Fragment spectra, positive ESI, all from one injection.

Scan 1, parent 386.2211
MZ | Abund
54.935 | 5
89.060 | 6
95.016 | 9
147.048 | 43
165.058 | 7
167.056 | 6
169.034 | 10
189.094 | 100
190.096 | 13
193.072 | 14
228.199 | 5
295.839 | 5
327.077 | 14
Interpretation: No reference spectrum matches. Candidate ion formulas, none certain: C16H36NO7S+ (59% of fragment height). It comes off at 13.4 min. Energy setting: 30.

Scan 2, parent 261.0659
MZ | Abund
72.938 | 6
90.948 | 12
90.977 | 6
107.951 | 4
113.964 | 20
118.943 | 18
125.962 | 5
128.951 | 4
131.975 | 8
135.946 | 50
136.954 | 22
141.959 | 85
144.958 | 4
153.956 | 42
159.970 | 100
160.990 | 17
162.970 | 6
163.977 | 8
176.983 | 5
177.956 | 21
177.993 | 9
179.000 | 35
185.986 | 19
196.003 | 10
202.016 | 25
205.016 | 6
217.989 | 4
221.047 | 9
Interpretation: Probably not a sample metabolite as such: iron adduct ion, FeC9H19NO4+. It comes off at 13.4 min. Energy setting: 30.

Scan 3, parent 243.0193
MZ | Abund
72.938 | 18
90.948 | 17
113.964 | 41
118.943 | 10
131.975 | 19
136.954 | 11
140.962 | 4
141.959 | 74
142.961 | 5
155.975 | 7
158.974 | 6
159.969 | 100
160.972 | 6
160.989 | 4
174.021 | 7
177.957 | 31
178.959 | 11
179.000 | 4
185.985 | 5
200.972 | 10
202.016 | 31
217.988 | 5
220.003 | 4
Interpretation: Reads as inorganic or metal-containing ion. It comes off at 13.7 min. Energy setting: 30.

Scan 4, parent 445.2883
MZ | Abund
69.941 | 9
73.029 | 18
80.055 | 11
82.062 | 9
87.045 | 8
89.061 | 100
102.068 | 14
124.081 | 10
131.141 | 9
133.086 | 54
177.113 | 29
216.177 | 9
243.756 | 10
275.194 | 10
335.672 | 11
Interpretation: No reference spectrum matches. Formula: undetermined. It comes off at 13.5 min. Energy setting: 30.

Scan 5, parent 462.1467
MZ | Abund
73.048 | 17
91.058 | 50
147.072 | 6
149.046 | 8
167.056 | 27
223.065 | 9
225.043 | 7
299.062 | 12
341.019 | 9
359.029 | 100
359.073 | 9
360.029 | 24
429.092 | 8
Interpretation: Reads as siloxane background ion. It comes off at 13.4 min. Energy setting: 30.

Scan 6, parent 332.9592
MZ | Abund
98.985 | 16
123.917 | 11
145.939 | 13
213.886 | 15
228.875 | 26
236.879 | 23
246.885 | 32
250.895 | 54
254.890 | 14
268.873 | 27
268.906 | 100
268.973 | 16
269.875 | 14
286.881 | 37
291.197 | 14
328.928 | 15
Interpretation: Reads as inorganic or metal-containing ion. It comes off at 13.4 min. Energy setting: 30.

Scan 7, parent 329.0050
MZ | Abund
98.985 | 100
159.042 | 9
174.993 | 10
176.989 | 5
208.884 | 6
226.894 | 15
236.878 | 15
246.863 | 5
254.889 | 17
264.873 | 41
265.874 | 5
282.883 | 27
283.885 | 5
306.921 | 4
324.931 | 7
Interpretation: Reads as inorganic or metal-containing ion. The spectrum may be mixed. It comes off at 13.4 min. Energy setting: 30.

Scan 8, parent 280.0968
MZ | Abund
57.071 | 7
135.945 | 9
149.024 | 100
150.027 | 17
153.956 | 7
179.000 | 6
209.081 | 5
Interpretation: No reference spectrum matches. Candidate ion formulas, none certain: C17H14NO3+ (33% of fragment height). If right, neutral C17H13NO3, [M+H]+. It comes off at 13.2 min. Energy setting: 30.

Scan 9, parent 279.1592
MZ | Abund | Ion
57.071 | 7 | C4H9+
135.946 | 4 | 
149.024 | 100 | C8H5O3+
150.027 | 8 | 
209.081 | 6 | C11H13O4+ loss of C5H10
Interpretation: Tentatively Dibutyl phthalate, CCCCOC(=O)c1ccccc1C(=O)OCCCC or a related isomer (C16H22O4, [M+H]+). Class: Benzene and substituted derivatives. It comes off at 13.6 min. Energy setting: 30.
Structure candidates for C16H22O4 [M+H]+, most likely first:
Dibutyl phthalate, CCCCOC(=O)c1ccccc1C(=O)OCCCC (0.54)
Diisobutyl phthalate, CC(C)COC(=O)c1ccccc1C(=O)OCC(C)C (0.11)
other (0.35)

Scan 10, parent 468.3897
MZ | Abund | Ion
57.071 | 14 | C4H9+
69.960 | 5 | 
71.086 | 20 | C5H11+
80.055 | 6 | 
85.102 | 6 | C6H13+
89.061 | 100 | 
90.064 | 6 | 
133.086 | 44 | 
177.112 | 15 | 
Interpretation: Tentatively Hexaethylene glycol monododecyl ether, CCCCCCCCCCCCOCCOCCOCCOCCOCCOCCO or a related isomer (C24H50O7, [M+NH4]+). Class: Organooxygen compounds. It comes off at 13.2 min. Energy setting: 30.
Structure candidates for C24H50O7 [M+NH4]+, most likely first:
Hexaethylene glycol monododecyl ether, CCCCCCCCCCCCOCCOCCOCCOCCOCCOCCO (0.54)
other (0.46)

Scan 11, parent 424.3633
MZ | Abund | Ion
53.919 | 6 | 
57.071 | 22 | C4H9+
65.058 | 7 | 
65.062 | 6 | 
71.086 | 30 | C5H11+
80.940 | 7 | 
85.102 | 11 | C6H13+
89.061 | 100 | 
96.962 | 7 | 
107.071 | 12 | C4H11O3+
133.086 | 53 | 
185.863 | 8 | 
239.149 | 19 | C10H23O6+
Interpretation: Tentatively Laureth-5, CCCCCCCCCCCCOCCOCCOCCOCCOCCO or a related isomer (C22H46O6, [M+NH4]+). Class: Organooxygen compounds. It comes off at 13.4 min. Energy setting: 30.
Structure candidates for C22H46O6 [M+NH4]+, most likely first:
Laureth-5, CCCCCCCCCCCCOCCOCCOCCOCCOCCO (0.67)
CCCCCC(C)CCCCCOCCOCCOCCOCCOCCO (0.07)
CCCCCCCCC(C)CCOCCOCCOCCOCCOCCO (0.06)
CCCCCCC(C)CCCCOCCOCCOCCOCCOCCO (0.03)
other (0.17)

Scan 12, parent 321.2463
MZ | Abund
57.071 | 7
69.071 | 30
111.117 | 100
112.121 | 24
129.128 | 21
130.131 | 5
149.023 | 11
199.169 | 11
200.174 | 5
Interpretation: C16H34NO5+; most likely C16H30O5 as [M+NH4]+. No structure assigned. What was isolated is the M+1 isotope of that ion. It comes off at 13.6 min. Energy setting: 30.

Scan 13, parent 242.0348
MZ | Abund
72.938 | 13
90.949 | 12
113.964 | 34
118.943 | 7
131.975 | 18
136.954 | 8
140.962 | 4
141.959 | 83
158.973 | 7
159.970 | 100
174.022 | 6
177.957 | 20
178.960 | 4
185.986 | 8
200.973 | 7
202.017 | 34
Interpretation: Reads as inorganic or metal-containing ion. It comes off at 13.5 min. Energy setting: 30.

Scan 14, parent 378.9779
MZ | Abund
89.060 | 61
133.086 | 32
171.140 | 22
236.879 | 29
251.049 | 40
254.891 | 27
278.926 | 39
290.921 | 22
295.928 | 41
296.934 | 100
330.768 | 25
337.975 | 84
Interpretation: Reads as inorganic or metal-containing ion. The spectrum may be mixed. It comes off at 13.3 min. Energy setting: 30.

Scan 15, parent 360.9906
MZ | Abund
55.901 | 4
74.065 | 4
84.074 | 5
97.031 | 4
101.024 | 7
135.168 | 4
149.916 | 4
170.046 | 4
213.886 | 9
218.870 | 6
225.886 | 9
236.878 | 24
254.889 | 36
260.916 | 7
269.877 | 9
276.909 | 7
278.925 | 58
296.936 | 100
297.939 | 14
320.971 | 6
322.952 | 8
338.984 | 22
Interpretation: Reads as inorganic or metal-containing ion. It comes off at 13.6 min. Energy setting: 30.

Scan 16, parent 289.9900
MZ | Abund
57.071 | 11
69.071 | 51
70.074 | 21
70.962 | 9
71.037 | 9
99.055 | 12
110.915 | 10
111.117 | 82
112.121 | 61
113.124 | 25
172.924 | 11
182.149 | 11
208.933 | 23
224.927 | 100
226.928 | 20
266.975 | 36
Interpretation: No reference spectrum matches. Formula: undetermined. The spectrum may be mixed. It comes off at 13.3 min. Energy setting: 30.

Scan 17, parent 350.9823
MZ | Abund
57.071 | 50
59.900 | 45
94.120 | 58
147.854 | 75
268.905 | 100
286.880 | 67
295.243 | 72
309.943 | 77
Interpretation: Reads as inorganic or metal-containing ion. The spectrum may be mixed. It comes off at 13.3 min. Energy setting: 30.

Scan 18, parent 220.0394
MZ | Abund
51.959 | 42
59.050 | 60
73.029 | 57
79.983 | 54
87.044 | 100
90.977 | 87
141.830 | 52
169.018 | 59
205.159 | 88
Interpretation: Probably not a sample metabolite as such: iron adduct ion, FeC7H16O4+. This scan alone may not settle the call. It comes off at 13.3 min. Energy setting: 30.

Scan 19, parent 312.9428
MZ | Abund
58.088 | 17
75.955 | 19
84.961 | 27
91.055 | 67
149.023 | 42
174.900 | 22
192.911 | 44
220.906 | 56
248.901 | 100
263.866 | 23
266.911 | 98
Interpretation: Reads as inorganic or metal-containing ion. It comes off at 13.4 min. Energy setting: 30.

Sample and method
Species named by the depositors: Reticulitermes speratus
MS platform: Q Exactive
Run details: organism: Reticulitermes speratus; tissue: Queen food; isolate: QF_MT548
Repository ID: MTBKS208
